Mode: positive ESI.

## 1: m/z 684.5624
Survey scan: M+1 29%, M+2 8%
57.0708 / 17 <C4H9+>; 79.0881 / 16; 85.1018 / 21 <C6H13+>; 89.0602 / 100; 92.0795 / 37; 133.0860 / 52; 148.9400 / 20; 161.8065 / 20; 245.1876 / 21; 426.0587 / 23
What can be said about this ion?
Likely formula C36H74O10 ([M+NH4]+, ion C36H78NO10+). Retention 495 s. CE 30.
Chance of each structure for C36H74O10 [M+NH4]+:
- CCCCCCCCCCCCCCCCCCOCCOCCOCCOCCOCCOCCOCCOCCOCCO 0.20
- other 0.80

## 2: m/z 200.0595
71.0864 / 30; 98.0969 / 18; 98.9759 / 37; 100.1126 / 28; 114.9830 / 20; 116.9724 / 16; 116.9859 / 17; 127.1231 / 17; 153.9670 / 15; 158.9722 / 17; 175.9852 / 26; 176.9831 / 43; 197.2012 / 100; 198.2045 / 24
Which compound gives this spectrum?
By mass alone: 71.0864 C5H11+. The spectrum may be mixed. Retention 506 s. CE 30.

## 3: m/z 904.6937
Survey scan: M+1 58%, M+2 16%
71.0864 / 46 <C5H11+>; 81.0706 / 27 <C6H9+>; 89.0603 / 100 <C4H9O2+>; 95.0860 / 40 <C7H11+>; 112.0639 / 24; 133.0858 / 64 <C6H13O3+>; 341.3035 / 56; 421.0500 / 29; 486.1144 / 25
What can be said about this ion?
Ion formula probably C46H98NO15+. This spectrum alone may not be enough to confirm it. Retention 473 s. CE 30.
Chance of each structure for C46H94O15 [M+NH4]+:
- CCCCCCCCCCCCCCCCCCOCCOCCOCCOCCOCCOCCOCCOCCOCCOCCOCCOCCOCCOCCO 0.30
- other 0.70

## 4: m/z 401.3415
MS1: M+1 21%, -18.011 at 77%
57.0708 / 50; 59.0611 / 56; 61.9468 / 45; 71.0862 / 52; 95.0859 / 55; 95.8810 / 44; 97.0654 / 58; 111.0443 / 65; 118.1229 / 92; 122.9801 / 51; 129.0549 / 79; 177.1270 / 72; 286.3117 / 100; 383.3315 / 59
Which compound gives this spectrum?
Ion formula probably C27H45O2+. Some main peaks are unassigned, so the spectrum may be mixed. Retention 493 s. CE 30.

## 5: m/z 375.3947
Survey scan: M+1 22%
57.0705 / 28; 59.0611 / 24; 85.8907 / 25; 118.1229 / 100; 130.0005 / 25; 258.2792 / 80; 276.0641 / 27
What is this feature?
By mass alone: 118.1229 C6H16NO+, 59.0611 C2H7N2+, 57.0705 C4H9+. Retention 481 s. CE 30.

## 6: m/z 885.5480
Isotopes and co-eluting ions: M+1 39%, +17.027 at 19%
83.9690 / 56; 92.0761 / 100; 97.1010 / 72 <C7H13+>; 131.0867 / 62 <C10H11+>; 341.3053 / 90 <C21H41O3+>; 704.9250 / 68; 730.9052 / 73; 762.4355 / 72 <C38H67O13P+•>
Best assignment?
Tentatively the lipid PI 38:5 (C47H81O13P, [M+H]+). A better scan would help confirm this. Retention 481 s. CE 30.

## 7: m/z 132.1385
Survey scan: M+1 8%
58.0660 / 6 <C3H8N+ (C4H10O lost)>; 72.0816 / 31 <C4H10N+ (C3H8O lost)>; 86.0971 / 52 <C5H12N+ (C2H6O lost)>; 87.1004 / 3; 88.1127 / 4 <C5H14N+ (C2H4O lost)>; 90.0919 / 52 <C4H12NO+ (C3H6 lost)>; 91.0952 / 3; 100.1126 / 6 <C6H14N+ (CH4O lost)>; 114.1280 / 4 <C7H16N+ (H2O lost)>; 115.1361 / 5; 130.1591 / 4; 132.1384 / 100 <C7H18NO+ precursor>
Best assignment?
Likely formula C7H17NO ([M+H]+, ion C7H18NO+). Likely class: Organonitrogen compounds. Retention 509 s. CE 30.
Chance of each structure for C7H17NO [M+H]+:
- N-methyl-N-propylpropan-1-amine oxide, CCC[N+](C)([O-])CCC (in silico) 0.13
- other 0.87

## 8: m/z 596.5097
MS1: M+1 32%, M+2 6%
57.0708 / 48 <C4H9+>; 71.0864 / 53 <C5H11+>; 89.0604 / 100; 92.0797 / 38; 95.0858 / 39 <C7H11+>; 109.1021 / 32 <C8H13+>; 132.0695 / 25; 133.0858 / 49; 133.1014 / 23 <C10H13+>; 186.9946 / 25; 248.1091 / 26; 338.0556 / 25; 341.8174 / 26; 438.2772 / 28
Which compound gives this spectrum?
Ion formula probably C32H70NO8+. Retention 506 s. CE 30.
Chance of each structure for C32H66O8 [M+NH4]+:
- CCCCCCCCCCCCCCCCCCOCCOCCOCCOCCOCCOCCOCCO 0.18
- other 0.82

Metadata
Species: Homo sapiens
Acquired on: Thermo Q Exactive Orbitrap
Material: cultured cells
Genotype: IFITM3 overexpression
Strain: THP1
Run details: group: THP1 Oe-IFITM3; chromatography: Reversed phase; ACQUITY UPLC HSS T3 (150 x 2.1mm,1.8um)
Title: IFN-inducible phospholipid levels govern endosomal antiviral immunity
